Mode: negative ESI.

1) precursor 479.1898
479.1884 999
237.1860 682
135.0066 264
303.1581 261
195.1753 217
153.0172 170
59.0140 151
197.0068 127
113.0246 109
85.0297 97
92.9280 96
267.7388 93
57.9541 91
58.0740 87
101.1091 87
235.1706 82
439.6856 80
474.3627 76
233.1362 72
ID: Precursor loses C6H8O6 to 303.1581.

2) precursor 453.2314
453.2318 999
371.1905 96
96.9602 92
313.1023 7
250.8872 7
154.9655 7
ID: Tentative composition C24H37O6S-.
Ranked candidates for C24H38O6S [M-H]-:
  CC(CCC(=O)O)C1CCC2C3CC=C4CC(OS(=O)(=O)O)CCC4(C)C3CCC12C, p=0.37
  other, p=0.63

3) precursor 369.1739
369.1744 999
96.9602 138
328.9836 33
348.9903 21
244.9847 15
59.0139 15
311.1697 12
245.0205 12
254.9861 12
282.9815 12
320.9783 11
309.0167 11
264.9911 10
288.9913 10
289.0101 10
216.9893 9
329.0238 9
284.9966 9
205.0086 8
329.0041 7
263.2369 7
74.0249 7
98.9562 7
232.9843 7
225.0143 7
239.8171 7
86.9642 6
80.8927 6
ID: Tentatively epiandrosterone sulfate, CC12CCC3C(CCC4CC(OS(=O)(=O)O)CCC43C)C1CCC2=O (C19H30O5S, [M-H]-).
Ranked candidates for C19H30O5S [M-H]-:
  epiandrosterone sulfate, CC12CCC3C(CCC4CC(OS(=O)(=O)O)CCC43C)C1CCC2=O, p=0.57
  CC12CCC(OS(=O)(=O)O)CC1=CCC1C2CCC2(C)C(O)CCC12, p=0.04
  other, p=0.39

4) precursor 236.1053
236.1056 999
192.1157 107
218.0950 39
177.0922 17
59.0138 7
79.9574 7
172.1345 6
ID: Ranked ion formulas (unconfirmed): C9H19NO4P- (91% of fragment height). Precursor loses H2O to 218.0950, CO2 to 192.1157.

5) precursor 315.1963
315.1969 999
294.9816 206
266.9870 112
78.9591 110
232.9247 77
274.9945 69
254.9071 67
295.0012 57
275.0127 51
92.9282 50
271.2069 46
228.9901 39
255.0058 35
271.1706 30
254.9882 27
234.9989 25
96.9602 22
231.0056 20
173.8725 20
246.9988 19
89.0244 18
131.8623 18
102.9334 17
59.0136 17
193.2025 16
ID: Fragments: 271.2069 C19H27O-, 271.1706 C18H23O2-. Ion C20H27O3-, likely [M-H]- of C20H28O3; structure open.

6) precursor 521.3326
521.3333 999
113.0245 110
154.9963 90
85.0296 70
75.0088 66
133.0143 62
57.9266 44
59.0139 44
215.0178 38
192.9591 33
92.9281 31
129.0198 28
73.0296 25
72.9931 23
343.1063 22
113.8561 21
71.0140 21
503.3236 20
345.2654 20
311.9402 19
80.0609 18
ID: Tentative composition C26H49O10-.
Ranked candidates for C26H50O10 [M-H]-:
  polysorbate 20, CCCCCCCCCCCC(=O)OCCOCC(OCCO)C1OCC(OCCO)C1OCCO, p=0.35
  CCCCCCCCCCCC(CCC)OC1OC(CO)C(OC2OC(CO)COC2O)C(O)C1O, p=0.06
  other, p=0.59

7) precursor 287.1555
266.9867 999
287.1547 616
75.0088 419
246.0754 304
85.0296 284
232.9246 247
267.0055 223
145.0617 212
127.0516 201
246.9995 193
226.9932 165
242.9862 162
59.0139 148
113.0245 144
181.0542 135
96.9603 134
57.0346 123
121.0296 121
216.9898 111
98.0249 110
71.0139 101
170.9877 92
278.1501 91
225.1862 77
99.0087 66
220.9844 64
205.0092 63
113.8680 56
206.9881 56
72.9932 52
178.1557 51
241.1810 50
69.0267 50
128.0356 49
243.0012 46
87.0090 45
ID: No confident match or formula.

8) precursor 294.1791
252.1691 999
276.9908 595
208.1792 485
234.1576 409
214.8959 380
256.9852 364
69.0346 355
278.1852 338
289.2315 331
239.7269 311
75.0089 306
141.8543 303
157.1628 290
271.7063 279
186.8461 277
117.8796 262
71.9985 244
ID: Ion formula C17H25O4-; adduct and structure open. What was isolated is the M+1 isotope of that ion.

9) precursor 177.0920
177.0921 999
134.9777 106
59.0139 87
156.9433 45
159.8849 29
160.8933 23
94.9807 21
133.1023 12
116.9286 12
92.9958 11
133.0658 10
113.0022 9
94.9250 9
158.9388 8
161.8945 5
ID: Fragment formulas: 133.1023 C10H13-, 59.0139 C2H3O2-. Ion C11H13O2-, likely [M-H]- of C11H14O2; structure open.

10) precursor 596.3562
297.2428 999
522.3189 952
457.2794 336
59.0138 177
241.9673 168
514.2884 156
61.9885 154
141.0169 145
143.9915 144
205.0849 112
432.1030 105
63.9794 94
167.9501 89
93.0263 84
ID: Assigned ions: 522.3189 C25H49NO8P-, 297.2428 C18H33O3-, 59.0138 C2H3O2-. Tentative composition C28H55NO10P-.

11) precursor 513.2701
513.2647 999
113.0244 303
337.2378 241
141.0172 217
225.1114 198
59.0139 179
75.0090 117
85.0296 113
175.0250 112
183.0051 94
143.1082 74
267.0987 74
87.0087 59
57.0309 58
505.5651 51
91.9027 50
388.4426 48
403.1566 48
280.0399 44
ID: Precursor loses C6H8O6 to 337.2378.

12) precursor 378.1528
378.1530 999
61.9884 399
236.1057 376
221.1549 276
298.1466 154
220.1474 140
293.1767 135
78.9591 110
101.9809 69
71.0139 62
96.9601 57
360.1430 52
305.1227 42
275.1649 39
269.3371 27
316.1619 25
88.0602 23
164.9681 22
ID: Ranked ion formulas (unconfirmed): C12H29NO10P- (62% of fragment height). Precursor loses H2O to 360.1430.

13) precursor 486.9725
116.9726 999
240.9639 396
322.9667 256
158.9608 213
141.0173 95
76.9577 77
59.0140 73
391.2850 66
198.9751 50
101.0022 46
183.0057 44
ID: Reads as inorganic or metal-containing ion.

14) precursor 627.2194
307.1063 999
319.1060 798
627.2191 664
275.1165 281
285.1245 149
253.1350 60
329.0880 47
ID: Ranked ion formulas (unconfirmed): C31H35N2O12- (84% of fragment height).

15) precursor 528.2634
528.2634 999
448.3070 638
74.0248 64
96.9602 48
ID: Main product ions: 448.3070 C26H42NO5-, 96.9602 HO4S-, 74.0248 C2H4NO2-. Tentatively CC(CCC(=O)NCC(=O)O)C1CCC2C3C(O)CC4CC(OS(=O)(=O)O)CCC4(C)C3CCC12C or a related isomer (C26H43NO8S, [M-H]-). Class: Steroids and steroid derivatives.
Ranked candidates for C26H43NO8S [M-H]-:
  CC(CCC(=O)NCC(=O)O)C1CCC2C3C(O)CC4CC(OS(=O)(=O)O)CCC4(C)C3CCC12C, p=0.28
  glycochenodeoxycholic acid 7-sulfate, CC(CCC(=O)NCC(=O)O)C1CCC2C3C(OS(=O)(=O)O)CC4CC(O)CCC4(C)C3CCC12C, p=0.12
  glycodeoxycholic acid 3-sulfate, CC(CCC(=O)NCC(=O)O)C1CCC2C3CCC4CC(OS(=O)(=O)O)CCC4(C)C3CC(O)C12C, p=0.05
  other, p=0.55

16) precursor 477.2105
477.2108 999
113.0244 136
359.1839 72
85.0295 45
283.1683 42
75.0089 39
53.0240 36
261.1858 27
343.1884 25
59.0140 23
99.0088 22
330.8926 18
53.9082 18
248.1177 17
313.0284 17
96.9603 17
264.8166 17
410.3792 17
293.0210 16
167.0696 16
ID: Unassigned.
